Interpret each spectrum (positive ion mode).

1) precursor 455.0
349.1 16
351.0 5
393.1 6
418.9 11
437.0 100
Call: Reads as inorganic or metal-containing ion. Estimated probability 0.65. Retention 8.5 min. CE 35.

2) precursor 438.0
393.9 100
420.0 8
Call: Reads as inorganic or metal-containing ion. Estimated probability 0.65. Retention 8.4 min. CE 35.

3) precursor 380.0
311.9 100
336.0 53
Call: Reads as inorganic or metal-containing ion. Estimated probability 0.65. The spectrum may be mixed. Retention 8.4 min. CE 35.

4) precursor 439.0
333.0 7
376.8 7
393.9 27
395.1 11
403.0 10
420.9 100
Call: Reads as inorganic or metal-containing ion. Estimated probability 0.65. Retention 8.4 min. CE 35.

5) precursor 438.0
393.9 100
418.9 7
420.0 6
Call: Reads as inorganic or metal-containing ion. Estimated probability 0.65. Retention 8.4 min. CE 35.

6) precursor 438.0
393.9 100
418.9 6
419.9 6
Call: Reads as inorganic or metal-containing ion. Estimated probability 0.65. Retention 8.4 min. CE 35.

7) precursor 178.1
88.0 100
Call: Tentative composition C6H12NO3S+. This scan alone may not settle the call. Estimated probability 0.88. Retention 8.5 min. CE 35.

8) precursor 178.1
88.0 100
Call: Tentative composition C6H12NO3S+. This scan alone may not settle the call. Retention 8.5 min. CE 35.

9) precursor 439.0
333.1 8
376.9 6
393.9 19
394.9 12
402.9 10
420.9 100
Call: Reads as inorganic or metal-containing ion. Estimated probability 0.80. Retention 8.4 min. CE 35.

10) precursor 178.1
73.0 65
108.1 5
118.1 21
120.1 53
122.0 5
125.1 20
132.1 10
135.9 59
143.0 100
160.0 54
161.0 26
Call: Tentative composition C6H12NO3S+. This scan alone may not settle the call. Retention 8.4 min. CE 35.

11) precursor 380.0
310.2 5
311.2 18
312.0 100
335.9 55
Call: Reads as inorganic or metal-containing ion. Estimated probability 0.65. Retention 8.5 min. CE 35.

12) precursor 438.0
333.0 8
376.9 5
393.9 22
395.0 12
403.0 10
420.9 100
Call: Reads as inorganic or metal-containing ion. This scan alone may not settle the call. Estimated probability 0.78. Retention 8.4 min. CE 35.

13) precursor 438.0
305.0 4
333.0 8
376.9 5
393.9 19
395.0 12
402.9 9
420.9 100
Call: Reads as inorganic or metal-containing ion. This scan alone may not settle the call. Estimated probability 0.78. Retention 8.5 min. CE 35.

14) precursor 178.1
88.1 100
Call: Tentative composition C6H12NO3S+. This scan alone may not settle the call. Retention 8.5 min. CE 35.

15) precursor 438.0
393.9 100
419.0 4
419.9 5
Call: Reads as inorganic or metal-containing ion. Estimated probability 0.65. Retention 8.4 min. CE 35.

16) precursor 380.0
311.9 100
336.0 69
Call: Reads as inorganic or metal-containing ion. Estimated probability 0.65. The spectrum may be mixed. Retention 8.5 min. CE 35.

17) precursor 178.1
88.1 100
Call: Tentative composition C6H12NO3S+. This scan alone may not settle the call. Retention 8.4 min. CE 35.

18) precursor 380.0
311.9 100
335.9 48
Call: Reads as inorganic or metal-containing ion. Estimated probability 0.65. Retention 8.4 min. CE 35.

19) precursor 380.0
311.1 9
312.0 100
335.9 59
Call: Reads as inorganic or metal-containing ion. Estimated probability 0.65. The spectrum may be mixed. Retention 8.4 min. CE 35.

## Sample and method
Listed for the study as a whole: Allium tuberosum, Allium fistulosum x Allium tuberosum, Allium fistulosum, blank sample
Acquired on: LTQ-FT (Thermo Fisher Scientific)
Sample metadata: organism: Allium fistulosum x Allium tuberosum; cultivar: Nakamidori; tissue: leaf
Study: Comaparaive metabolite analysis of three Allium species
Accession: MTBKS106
